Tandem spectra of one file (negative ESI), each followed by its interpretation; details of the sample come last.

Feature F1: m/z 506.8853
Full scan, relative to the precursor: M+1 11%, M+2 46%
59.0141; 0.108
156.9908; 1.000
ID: Probably not a sample metabolite as such: salt cluster ion, C4H6O13F6P2Na3-. A better scan would help confirm this. Confidence 0.76. tR 5.4 min. Energy setting: 30.

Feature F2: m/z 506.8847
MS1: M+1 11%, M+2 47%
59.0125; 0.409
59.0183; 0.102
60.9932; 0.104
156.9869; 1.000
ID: Probably not a sample metabolite as such: salt cluster ion, C4H6O13F6P2Na3-. A better scan would help confirm this. Confidence 0.76. tR 5.4 min. Energy setting: 30.

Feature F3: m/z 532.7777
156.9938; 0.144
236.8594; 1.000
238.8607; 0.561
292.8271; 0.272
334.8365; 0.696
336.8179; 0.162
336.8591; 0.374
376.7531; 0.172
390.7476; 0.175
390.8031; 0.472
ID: Likely inorganic or metal-containing ion. Confidence 0.80. tR 5.4 min. Energy setting: 30.

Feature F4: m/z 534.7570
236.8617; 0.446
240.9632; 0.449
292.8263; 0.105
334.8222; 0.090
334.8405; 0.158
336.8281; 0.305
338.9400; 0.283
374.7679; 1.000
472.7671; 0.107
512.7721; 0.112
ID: Likely inorganic or metal-containing ion. A better scan would help confirm this. Confidence 0.78. tR 5.4 min. Energy setting: 30.

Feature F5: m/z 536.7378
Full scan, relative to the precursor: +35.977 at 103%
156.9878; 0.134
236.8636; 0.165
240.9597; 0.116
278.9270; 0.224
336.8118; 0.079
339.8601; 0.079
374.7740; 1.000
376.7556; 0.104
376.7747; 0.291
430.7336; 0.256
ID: Likely inorganic or metal-containing ion. Confidence 0.80. tR 5.4 min. Energy setting: 30.

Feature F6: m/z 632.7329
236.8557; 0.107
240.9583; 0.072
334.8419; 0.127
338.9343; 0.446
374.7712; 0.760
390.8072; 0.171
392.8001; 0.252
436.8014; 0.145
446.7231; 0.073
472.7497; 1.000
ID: Likely inorganic or metal-containing ion. Confidence 0.80. tR 5.4 min. Energy setting: 30.

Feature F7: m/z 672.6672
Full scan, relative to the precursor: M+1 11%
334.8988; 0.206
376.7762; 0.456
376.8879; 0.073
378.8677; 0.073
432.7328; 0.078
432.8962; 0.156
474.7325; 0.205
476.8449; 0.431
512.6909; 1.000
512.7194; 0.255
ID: Likely inorganic or metal-containing ion. Confidence 0.80. tR 5.4 min. Energy setting: 30.

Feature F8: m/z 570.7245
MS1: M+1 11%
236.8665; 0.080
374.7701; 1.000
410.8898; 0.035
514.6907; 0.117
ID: Likely inorganic or metal-containing ion. Confidence 0.80. tR 5.4 min. Energy setting: 30.

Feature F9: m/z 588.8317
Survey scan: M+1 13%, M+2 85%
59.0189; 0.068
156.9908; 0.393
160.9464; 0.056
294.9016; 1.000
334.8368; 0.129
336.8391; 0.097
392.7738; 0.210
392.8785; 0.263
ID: Probably not a sample metabolite as such: salt cluster ion, C8H7O14ClF3Na4K2-. Confidence 0.71. tR 5.4 min. Energy setting: 30.

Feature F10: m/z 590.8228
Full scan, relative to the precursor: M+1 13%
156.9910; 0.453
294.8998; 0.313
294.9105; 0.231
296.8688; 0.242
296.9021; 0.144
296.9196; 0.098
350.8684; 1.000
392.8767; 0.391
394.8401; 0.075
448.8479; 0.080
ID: Likely inorganic or metal-containing ion. Confidence 0.80. tR 5.4 min. Energy setting: 30.

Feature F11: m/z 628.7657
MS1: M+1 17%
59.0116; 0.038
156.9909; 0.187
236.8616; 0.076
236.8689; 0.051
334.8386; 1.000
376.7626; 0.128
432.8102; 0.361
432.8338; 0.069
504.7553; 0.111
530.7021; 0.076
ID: Likely inorganic or metal-containing ion. Confidence 0.80. tR 5.4 min. Energy setting: 30.

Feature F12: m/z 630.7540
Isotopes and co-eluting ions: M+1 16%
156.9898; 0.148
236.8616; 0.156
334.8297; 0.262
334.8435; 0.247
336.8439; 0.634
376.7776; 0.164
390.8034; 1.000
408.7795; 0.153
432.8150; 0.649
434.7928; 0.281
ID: Likely inorganic or metal-containing ion. Confidence 0.80. tR 5.5 min. Energy setting: 30.

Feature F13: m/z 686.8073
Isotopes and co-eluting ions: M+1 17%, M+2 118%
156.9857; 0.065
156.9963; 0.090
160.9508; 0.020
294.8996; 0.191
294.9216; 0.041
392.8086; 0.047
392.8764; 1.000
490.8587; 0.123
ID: Likely inorganic or metal-containing ion. Confidence 0.80. tR 5.5 min. Energy setting: 30.

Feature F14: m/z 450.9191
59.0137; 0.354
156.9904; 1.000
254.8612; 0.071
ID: Probably not a sample metabolite as such: salt cluster ion, C2H9O12F3PNa6-. Confidence 0.89. The spectrum may be mixed. tR 5.5 min. Energy setting: 30.

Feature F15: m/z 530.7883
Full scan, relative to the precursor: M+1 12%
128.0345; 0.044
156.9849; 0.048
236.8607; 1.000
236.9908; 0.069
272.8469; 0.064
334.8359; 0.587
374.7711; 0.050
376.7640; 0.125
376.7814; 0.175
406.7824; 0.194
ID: Likely inorganic or metal-containing ion. Confidence 0.80. tR 5.5 min. Energy setting: 30.

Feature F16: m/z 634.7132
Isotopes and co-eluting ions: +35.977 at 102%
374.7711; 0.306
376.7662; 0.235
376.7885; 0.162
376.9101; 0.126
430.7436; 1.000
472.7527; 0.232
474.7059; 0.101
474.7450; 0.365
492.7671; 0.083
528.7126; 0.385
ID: Likely inorganic or metal-containing ion. Confidence 0.80. tR 5.5 min. Energy setting: 30.

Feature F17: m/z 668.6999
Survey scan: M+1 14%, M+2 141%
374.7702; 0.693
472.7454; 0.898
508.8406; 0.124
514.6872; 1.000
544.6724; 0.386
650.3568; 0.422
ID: Likely inorganic or metal-containing ion. Confidence 0.80. tR 5.5 min. Energy setting: 30.

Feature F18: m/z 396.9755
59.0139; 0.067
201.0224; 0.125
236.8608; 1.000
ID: Likely inorganic or metal-containing ion. Confidence 0.80. The spectrum may be mixed. tR 5.5 min. Energy setting: 30.

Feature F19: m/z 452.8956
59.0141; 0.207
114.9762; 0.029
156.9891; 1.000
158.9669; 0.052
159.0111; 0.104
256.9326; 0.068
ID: Probably not a sample metabolite as such: salt cluster ion, C4H6N2O15Na4K-. Confidence 0.90. The spectrum may be mixed. tR 5.5 min. Energy setting: 30.

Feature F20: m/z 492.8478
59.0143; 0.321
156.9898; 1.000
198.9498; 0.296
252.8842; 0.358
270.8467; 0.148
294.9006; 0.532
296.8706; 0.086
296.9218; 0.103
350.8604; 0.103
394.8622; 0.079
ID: Likely inorganic or metal-containing ion. Confidence 0.80. tR 5.5 min. Energy setting: 30.

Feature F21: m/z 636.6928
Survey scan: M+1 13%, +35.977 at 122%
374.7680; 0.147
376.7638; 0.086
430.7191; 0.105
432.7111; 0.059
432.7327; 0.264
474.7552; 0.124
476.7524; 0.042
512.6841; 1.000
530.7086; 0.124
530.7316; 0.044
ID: Likely inorganic or metal-containing ion. Confidence 0.80. tR 5.5 min. Energy setting: 30.

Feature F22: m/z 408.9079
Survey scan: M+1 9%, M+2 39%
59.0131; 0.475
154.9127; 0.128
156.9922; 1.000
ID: Probably not a sample metabolite as such: salt cluster ion, C5H8O14SNa2K-. A better scan would help confirm this. Confidence 0.79. tR 5.5 min. Energy setting: 30.

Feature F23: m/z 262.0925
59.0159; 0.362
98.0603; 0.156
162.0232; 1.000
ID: Best ion formula, uncertain: C10H16NO7-. This ion alone may not settle the call. Some main peaks are unassigned, so the spectrum may be mixed. tR 5.5 min. Energy setting: 30.

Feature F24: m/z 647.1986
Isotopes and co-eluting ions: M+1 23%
587.1813; 1.000 "C22H35O18- (loss of C2H4O2)"
ID: C24H39O20-; most likely C22H36O18 as [M+CH3COO]-. No structure assigned. Likely class: Organooxygen compounds. This ion alone may not settle the call. Confidence 0.75. tR 5.5 min. Energy setting: 30.

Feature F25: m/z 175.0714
58.0321; 0.180
59.0155; 1.000 "C2H3O2-"
74.0254; 0.407 "C2H4NO2-"
83.0231; 0.297
87.0066; 0.193
ID: Best ion formula, uncertain: C6H11N2O4-. Confidence 0.54. The spectrum may be mixed. tR 5.5 min. Energy setting: 30.

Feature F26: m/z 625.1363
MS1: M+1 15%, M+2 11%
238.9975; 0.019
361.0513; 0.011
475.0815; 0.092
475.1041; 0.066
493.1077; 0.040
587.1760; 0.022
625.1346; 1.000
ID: Best ion formula, uncertain: C27H29O17-. A better scan would help confirm this. tR 5.5 min. Energy setting: 30.

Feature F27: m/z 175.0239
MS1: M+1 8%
58.0294; 0.055
59.0147; 1.000 "C2H3O2-"
74.0250; 0.622
ID: Best ion formula, uncertain: C6H7O6-. Confidence 0.59. tR 5.5 min. Energy setting: 30.

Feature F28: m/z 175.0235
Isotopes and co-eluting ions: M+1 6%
59.0146; 1.000 "C2H3O2-"
68.9963; 0.247 "C3HO2-"
74.0226; 0.128
74.0272; 0.384
83.0249; 0.102
87.0096; 0.347 "C3H3O3- (loss of C3H4O3)"
ID: Best ion formula, uncertain: C6H7O6-. Confidence 0.52. tR 5.6 min. Energy setting: 30.

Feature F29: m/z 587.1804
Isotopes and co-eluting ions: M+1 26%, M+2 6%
89.0241; 0.067 "C3H5O3-"
129.0188; 0.035 "C5H5O4-"
131.0343; 0.058 "C5H7O4-"
149.0439; 0.088 "C5H9O5-"
323.0975; 0.030 "C12H19O10-"
393.0965; 0.026
411.1156; 0.024 "C15H23O13-"
437.1266; 0.036 "C17H25O13-"
455.1365; 0.037 "C17H27O14-"
587.1824; 1.000 "C22H35O18- (precursor)"
ID: C22H35O18-; most likely C22H36O18 as [M-H]-. No structure assigned. Likely class: Organooxygen compounds. Confidence 0.85. tR 5.6 min. Energy setting: 30.

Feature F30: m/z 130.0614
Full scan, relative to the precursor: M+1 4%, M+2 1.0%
41.0152; 0.634
88.0398; 1.000 "C3H6NO2- (loss of CH2N2)"
ID: Ion formula C4H8N3O2-; adduct and structure open. Likely class: Carboxylic acids and derivatives. A better scan would help confirm this. Confidence 0.96. tR 5.6 min. Energy setting: 30.

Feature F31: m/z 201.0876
59.0146; 1.000 "C2H3O2-"
ID: C8H13N2O4-; most likely C8H14N2O4 as [M-H]-. No structure assigned. A better scan would help confirm this. Confidence 0.72. The spectrum may be mixed. tR 5.6 min. Energy setting: 30.

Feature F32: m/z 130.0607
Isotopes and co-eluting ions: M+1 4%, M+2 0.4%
41.0148; 0.741
44.9975; 0.021
88.0405; 1.000 "C3H6NO2- (loss of CH2N2)"
112.0490; 0.021
ID: Best ion formula, uncertain: C4H8N3O2-. Confidence 0.60. tR 5.6 min. Energy setting: 30.

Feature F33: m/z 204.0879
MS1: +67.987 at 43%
59.0148; 0.656 "C2H3O2-"
60.9938; 1.000 "CHO3-"
88.0429; 0.200
ID: C8H14NO5-; most likely C8H15NO5 as [M-H]-. No structure assigned. A better scan would help confirm this. Confidence 0.74. tR 5.6 min. Energy setting: 30.

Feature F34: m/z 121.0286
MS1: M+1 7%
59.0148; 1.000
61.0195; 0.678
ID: C7H5O2-; most likely C7H6O2 as [M-H]-. No structure assigned. tR 5.7 min. Energy setting: 30.

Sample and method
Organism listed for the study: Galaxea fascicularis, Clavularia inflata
MS platform: ABI Sciex 6600 TripleTOF
Preparation in this study: Frozen holobiont ground, extracted with methanol/acetonitrile/water (2:2:1), dried, reconstituted in acetonitrile/water; HILIC (BEH Amide) LC-MS/MS on TripleTOF 6600, IDA, positive and negative modes.
This injection: material: whole coral holobiont; time: 72 h; method: HILIC, negative mode; treatment: heat stress (33 °C)
Data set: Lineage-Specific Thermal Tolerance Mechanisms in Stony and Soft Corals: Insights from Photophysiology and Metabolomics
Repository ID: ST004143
